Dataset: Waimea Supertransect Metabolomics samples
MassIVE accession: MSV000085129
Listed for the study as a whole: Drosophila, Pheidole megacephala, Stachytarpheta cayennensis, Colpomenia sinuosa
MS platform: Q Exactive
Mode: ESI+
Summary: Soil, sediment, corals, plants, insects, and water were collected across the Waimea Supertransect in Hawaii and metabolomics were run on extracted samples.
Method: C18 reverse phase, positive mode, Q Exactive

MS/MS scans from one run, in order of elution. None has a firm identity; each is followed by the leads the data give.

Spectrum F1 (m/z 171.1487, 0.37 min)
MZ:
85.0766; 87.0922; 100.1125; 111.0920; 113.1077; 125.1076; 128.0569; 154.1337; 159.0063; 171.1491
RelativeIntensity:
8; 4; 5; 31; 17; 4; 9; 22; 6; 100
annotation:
C4H9N2+; C4H11N2+; C6H14N+; C6H11N2+; C6H13N2+; C7H13N2+; -; -; -; precursor
Result: C9H19N2O+; most likely C9H18N2O as [M+H]+. No structure assigned. A better scan would help confirm this.

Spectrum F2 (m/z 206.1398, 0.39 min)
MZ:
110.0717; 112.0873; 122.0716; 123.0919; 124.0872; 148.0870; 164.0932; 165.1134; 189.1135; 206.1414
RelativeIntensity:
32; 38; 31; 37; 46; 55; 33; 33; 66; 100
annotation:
C5H8N3+; C5H10N3+; C6H8N3+; C7H11N2+; C6H10N3+; C8H10N3+; C7H10N5+; C8H13N4+; C10H13N4+; precursor
Result: Ion formula C10H16N5+; adduct and structure open. A better scan would help confirm this.

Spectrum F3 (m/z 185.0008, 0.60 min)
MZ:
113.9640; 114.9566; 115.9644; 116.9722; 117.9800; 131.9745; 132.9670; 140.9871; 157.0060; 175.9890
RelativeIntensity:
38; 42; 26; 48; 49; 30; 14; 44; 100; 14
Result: Reads as inorganic or metal-containing ion.

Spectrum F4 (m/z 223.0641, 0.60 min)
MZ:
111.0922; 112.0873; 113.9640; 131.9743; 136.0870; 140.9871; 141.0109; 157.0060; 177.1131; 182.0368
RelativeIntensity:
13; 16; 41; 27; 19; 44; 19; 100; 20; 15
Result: Likely iron adduct ion: FeC8H18NONa+.

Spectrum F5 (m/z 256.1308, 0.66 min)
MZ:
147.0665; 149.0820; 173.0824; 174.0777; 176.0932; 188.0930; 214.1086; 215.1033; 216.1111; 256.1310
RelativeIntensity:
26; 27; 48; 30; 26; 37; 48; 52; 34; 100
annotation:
C6H11O4+; C6H13O4+; C8H13O4+; C7H12NO4+; C7H14NO4+; C8H14NO4+; C10H16NO4+; C9H15N2O4+; -; precursor
Result: Tentative composition C11H18N3O4+. A better scan would help confirm this.

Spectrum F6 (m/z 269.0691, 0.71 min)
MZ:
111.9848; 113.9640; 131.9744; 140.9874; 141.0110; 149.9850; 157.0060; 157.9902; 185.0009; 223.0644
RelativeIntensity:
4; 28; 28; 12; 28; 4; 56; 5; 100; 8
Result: Likely calcium adduct ion: CaC9H18O5Na+.

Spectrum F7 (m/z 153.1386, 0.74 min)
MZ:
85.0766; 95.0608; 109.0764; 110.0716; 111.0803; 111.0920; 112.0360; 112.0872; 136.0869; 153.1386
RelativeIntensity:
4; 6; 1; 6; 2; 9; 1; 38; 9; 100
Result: Losses from the precursor: C3H6 to 111.0920, C5H8 to 85.0766. Small ions: 95.0608 C5H7N2+, 85.0766 C4H9N2+.

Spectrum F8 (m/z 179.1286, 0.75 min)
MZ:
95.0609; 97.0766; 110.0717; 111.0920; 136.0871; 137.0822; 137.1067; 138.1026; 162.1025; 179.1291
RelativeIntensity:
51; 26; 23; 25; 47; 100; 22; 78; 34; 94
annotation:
C5H7N2+; C5H9N2+; C5H8N3+; C6H11N2+; C7H10N3+; C6H9N4+; C8H13N2+; C7H12N3+; C9H12N3+; precursor
Result: Tentative composition C9H15N4+. A better scan would help confirm this.

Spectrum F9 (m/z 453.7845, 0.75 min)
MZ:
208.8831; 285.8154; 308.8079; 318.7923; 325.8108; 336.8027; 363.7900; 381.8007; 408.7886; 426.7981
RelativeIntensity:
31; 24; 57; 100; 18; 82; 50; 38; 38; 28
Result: Reads as inorganic or metal-containing ion.

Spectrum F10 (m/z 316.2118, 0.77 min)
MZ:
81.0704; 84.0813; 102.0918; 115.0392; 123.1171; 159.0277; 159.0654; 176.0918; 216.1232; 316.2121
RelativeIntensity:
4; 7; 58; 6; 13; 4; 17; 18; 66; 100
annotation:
C6H9+; C5H10N+; C5H12NO+; C5H7O3+; C9H15+; -; C7H11O4+; C7H14NO4+; C10H18NO4+; precursor
Result: [M+H]+ of C16H29NO5; best candidate, uncertain: COC(=O)CCC(=O)OCCN1C(C)(C)CC(O)CC1(C)C.
Candidates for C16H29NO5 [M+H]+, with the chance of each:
  COC(=O)CCC(=O)OCCN1C(C)(C)CC(O)CC1(C)C, p=63%
  C=C(CC(=O)OC)OOCCN1C(C)(C)CC(O)CC1(C)C, p=6%
  COC(=O)CCC(=O)OCCN1C(C)(C)CCC(O)C1(C)C, p=3%
  none of these, p=28%

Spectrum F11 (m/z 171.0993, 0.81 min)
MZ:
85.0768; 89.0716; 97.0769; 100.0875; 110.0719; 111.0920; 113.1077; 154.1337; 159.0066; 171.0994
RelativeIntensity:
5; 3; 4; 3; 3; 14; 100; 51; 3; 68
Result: Small ions: 113.1077 C6H13N2+.

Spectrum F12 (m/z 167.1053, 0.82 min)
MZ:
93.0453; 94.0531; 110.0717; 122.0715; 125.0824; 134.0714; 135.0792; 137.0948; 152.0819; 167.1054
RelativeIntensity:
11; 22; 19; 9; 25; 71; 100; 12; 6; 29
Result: Losses from the precursor: CH2O to 137.0948, CH4O to 135.0792.

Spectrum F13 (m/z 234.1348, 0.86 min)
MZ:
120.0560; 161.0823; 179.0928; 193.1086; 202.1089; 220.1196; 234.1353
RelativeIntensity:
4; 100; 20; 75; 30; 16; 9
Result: Losses from the precursor: CH4O to 202.1089. Tentative formulas, best first: C10H20NO5+ (score 0.83, explains 93%). The first would be C10H19NO5 as [M+H]+. Under C10H20NO5+: fragment formulas: 220.1196 C9H18NO5+, 202.1089 C9H16NO4+, 193.1086 C8H17O5+, 179.0928 C7H15O5+, 161.0823 C7H13O4+.

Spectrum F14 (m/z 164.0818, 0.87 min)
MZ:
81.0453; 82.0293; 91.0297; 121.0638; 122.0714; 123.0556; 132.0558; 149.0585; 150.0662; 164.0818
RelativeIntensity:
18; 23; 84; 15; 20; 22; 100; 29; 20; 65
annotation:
C4H5N2+; C4H4NO+; C5H3N2+; -; C6H8N3+; C6H7N2O+; C7H6N3+; -; C7H8N3O+; precursor
Result: Tentative composition C8H10N3O+. This spectrum alone may not be enough to confirm it.

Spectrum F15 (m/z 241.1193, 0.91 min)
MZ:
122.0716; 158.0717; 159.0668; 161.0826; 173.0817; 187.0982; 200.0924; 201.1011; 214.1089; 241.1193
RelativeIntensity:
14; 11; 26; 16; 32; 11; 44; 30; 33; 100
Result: Losses from the precursor: HCN to 214.1089. Tentative formulas, best first: C11H17N2O4+ (score 0.85, explains 92%). The first would be C11H16N2O4 as [M+H]+. Under C11H17N2O4+: peaks explained: 214.1089 C10H16NO4+, 200.0924 C9H14NO4+, 187.0982 C9H15O4+, 173.0817 C8H13O4+, 161.0826 C7H13O4+, 159.0668 C7H11O4+.

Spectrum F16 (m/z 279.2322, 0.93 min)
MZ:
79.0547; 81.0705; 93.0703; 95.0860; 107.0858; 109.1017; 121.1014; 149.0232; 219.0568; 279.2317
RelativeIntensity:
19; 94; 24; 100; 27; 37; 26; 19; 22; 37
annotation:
C6H7+; C6H9+; C7H9+; C7H11+; C8H11+; C8H13+; C9H13+; -; -; precursor
Result: Probably FA 18:3, C18H30O2, as [M+H]+.

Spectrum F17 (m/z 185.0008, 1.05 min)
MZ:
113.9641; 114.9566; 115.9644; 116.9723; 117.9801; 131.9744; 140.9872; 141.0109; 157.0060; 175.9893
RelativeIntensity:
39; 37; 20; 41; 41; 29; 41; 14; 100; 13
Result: Reads as inorganic or metal-containing ion.

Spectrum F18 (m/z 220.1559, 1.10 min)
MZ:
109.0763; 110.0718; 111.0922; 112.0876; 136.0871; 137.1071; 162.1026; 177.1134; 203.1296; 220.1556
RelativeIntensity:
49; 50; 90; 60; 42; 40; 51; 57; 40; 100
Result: Losses from the precursor: NH3 to 203.1296. Tentative formulas, best first: C11H18N5+ (score 0.75, explains 96%). Under C11H18N5+: fragments: 203.1296 C11H15N4+, 162.1026 C9H12N3+, 137.1071 C8H13N2+, 136.0871 C7H10N3+, 112.0876 C5H10N3+, 111.0922 C6H11N2+, 110.0718 C5H8N3+, 109.0763 C6H9N2+.

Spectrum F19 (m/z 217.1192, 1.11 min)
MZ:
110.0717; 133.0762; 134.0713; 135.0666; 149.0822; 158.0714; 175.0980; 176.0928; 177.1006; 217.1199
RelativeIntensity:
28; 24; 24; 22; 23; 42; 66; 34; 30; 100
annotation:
C5H8N3+; C8H9N2+; -; C6H7N4+; C7H9N4+; C9H8N3+; C9H11N4+; C8H10N5+; -; precursor
Result: Tentative composition C10H13N6+.

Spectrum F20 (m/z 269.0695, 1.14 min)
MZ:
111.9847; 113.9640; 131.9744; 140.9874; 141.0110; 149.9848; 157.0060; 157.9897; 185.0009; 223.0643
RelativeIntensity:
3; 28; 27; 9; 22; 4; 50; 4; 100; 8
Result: Likely calcium adduct ion: CaC9H18O5Na+.

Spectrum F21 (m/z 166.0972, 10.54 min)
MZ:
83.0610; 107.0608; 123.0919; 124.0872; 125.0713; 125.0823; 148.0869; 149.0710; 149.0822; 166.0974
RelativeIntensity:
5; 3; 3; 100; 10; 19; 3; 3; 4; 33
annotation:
C4H7N2+; -; -; C6H10N3+; C6H9N2O+; -; -; -; -; precursor
Result: C8H12N3O+; most likely C8H11N3O as [M+H]+. No structure assigned.
Candidates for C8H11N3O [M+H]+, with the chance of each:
  N-(2,5-dimethylpyrimidin-4-yl)acetamide, CC(=O)Nc1nc(C)ncc1C (in silico), p=9%
  CC(=O)Nc1cnc(C)nc1C (in silico), p=4%
  CC(=O)Nc1nc(C)cnc1C (in silico), p=4%
  none of these, p=83%

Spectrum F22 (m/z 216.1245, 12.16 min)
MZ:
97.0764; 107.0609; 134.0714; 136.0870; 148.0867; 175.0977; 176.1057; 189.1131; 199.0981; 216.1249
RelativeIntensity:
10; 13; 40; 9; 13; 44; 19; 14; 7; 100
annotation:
C5H9N2+; C6H7N2+; -; C7H10N3+; -; -; -; C8H14N4Na+; C9H12N4Na+; precursor
Result: Tentative composition C9H15N5Na+. Another ion of the same compound would help confirm this.

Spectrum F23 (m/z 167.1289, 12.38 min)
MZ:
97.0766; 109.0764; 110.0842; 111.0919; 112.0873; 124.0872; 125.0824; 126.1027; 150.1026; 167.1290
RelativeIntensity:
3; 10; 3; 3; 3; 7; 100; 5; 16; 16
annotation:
-; C6H9N2+; -; -; -; C6H10N3+; C5H9N4+; C6H12N3+; C8H12N3+; precursor
Result: C8H15N4+; most likely C8H14N4 as [M+H]+. No structure assigned.

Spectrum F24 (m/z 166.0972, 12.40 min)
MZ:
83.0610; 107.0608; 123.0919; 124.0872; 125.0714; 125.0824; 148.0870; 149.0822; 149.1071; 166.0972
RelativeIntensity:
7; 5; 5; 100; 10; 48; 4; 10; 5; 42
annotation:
C4H7N2+; C6H7N2+; C7H11N2+; C6H10N3+; C6H9N2O+; -; C8H10N3+; -; -; precursor
Result: C8H12N3O+; most likely C8H11N3O as [M+H]+. No structure assigned.
Candidates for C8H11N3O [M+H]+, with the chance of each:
  N-(2,5-dimethylpyrimidin-4-yl)acetamide, CC(=O)Nc1nc(C)ncc1C (in silico), p=9%
  CC(=O)Nc1cnc(C)nc1C (in silico), p=4%
  CC(=O)Nc1nc(C)cnc1C (in silico), p=4%
  none of these, p=83%

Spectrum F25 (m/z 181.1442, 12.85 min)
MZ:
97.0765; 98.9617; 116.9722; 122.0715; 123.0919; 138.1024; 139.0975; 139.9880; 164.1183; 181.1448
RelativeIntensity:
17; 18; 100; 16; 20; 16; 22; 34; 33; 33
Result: Tentative composition C9H17N4+.

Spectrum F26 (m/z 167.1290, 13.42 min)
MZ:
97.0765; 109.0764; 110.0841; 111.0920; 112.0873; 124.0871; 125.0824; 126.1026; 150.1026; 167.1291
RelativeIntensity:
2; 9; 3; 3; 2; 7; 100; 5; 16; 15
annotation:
-; C6H9N2+; -; -; -; C6H10N3+; C5H9N4+; C6H12N3+; C8H12N3+; precursor
Result: C8H15N4+; most likely C8H14N4 as [M+H]+. No structure assigned.

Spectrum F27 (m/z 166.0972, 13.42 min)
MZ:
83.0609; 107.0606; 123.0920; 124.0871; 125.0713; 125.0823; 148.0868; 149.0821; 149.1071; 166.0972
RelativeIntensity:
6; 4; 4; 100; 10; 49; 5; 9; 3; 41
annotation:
C4H7N2+; -; -; C6H10N3+; C6H9N2O+; -; C8H10N3+; -; -; precursor
Result: C8H12N3O+; most likely C8H11N3O as [M+H]+. No structure assigned.
Candidates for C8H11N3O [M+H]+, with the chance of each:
  N-(2,5-dimethylpyrimidin-4-yl)acetamide, CC(=O)Nc1nc(C)ncc1C (in silico), p=9%
  CC(=O)Nc1cnc(C)nc1C (in silico), p=4%
  CC(=O)Nc1nc(C)cnc1C (in silico), p=4%
  none of these, p=83%

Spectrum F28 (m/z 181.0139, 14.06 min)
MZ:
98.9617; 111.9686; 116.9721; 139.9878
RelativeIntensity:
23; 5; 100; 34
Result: Reads as inorganic or metal-containing ion.

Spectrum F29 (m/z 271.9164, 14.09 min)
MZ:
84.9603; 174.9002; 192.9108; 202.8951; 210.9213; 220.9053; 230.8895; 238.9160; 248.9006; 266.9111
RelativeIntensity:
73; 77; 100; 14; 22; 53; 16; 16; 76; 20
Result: Reads as inorganic or metal-containing ion.

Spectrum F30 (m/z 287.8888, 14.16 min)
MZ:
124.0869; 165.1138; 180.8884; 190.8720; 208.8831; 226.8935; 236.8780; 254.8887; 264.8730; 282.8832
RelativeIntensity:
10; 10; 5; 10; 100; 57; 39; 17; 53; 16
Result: Reads as inorganic or metal-containing ion.

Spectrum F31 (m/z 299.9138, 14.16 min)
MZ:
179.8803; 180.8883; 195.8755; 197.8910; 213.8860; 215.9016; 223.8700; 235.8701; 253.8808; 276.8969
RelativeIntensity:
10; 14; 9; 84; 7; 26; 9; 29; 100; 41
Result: Reads as inorganic or metal-containing ion.

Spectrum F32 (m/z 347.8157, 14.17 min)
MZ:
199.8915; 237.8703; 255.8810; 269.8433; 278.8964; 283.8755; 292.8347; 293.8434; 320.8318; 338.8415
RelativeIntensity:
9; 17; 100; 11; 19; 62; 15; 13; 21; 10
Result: Reads as inorganic or metal-containing ion.

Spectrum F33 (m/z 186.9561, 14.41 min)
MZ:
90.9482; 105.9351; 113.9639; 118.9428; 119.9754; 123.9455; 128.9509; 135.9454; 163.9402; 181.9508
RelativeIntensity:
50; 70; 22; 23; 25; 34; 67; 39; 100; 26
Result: Reads as inorganic or metal-containing ion.

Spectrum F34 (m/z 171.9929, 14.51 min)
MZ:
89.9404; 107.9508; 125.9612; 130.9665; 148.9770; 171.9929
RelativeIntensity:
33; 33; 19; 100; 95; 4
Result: Reads as inorganic or metal-containing ion.
